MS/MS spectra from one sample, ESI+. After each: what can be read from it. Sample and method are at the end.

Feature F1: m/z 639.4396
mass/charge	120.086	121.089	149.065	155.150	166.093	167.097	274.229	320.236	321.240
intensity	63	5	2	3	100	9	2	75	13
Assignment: Ion formula C38H59N2O6+; adduct and structure open. This scan alone may not settle the call. Elutes at 11.3 min.

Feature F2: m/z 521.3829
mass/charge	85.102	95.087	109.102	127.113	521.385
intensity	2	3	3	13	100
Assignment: Tentative composition C29H54NaO6+. Elutes at 19.9 min.

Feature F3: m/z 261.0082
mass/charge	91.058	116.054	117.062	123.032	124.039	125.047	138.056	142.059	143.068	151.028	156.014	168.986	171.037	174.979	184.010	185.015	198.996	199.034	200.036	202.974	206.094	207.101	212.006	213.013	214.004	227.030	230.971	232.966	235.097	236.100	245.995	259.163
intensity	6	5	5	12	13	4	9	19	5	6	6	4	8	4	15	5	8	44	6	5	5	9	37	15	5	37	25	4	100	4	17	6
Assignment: Ion formula C10H13O2S3+; adduct and structure open. This scan alone may not settle the call. Much of the strong signal is not assigned to this ion. Elutes at 10.7 min.

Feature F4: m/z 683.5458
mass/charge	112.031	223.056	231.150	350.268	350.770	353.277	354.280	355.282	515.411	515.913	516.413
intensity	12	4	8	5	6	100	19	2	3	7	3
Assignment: Ion formula C38H76NaO8+; adduct and structure open. This scan alone may not settle the call. Much of the strong signal is not assigned to this ion. Elutes at 14.4 min.

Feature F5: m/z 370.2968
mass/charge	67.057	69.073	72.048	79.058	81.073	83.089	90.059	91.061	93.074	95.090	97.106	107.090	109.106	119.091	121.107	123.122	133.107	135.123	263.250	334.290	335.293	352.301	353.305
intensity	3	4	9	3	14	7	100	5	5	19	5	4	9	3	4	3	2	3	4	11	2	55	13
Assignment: Tentative composition C21H40NO4+. This ion alone may not settle the call. Much of the strong signal is not assigned to this ion. Elutes at 10.5 min.

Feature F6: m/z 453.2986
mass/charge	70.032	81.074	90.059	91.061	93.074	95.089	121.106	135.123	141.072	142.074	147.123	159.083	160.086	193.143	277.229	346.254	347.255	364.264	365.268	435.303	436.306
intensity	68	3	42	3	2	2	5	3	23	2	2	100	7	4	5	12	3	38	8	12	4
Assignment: Tentative composition C24H41N2O6+. This scan alone may not settle the call. Much of the strong signal is not assigned to this ion. Elutes at 11.2 min.

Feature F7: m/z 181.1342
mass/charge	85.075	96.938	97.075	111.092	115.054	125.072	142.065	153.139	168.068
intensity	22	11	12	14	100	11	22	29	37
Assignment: Tentative composition C10H17N2O+. This spectrum alone may not be enough to confirm it. Much of the strong signal is not assigned to this ion. Elutes at 21.8 min.

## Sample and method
Species: Burkholderia
Acquired on: impact
Extract: solid-phase extraction
Medium: LB
Strain: Burkholderia cenocepacia J2315
Genotype: wild type
Project: Burkholderia trimethoprim LB
Tags: Burkholderia, Trimethoprim
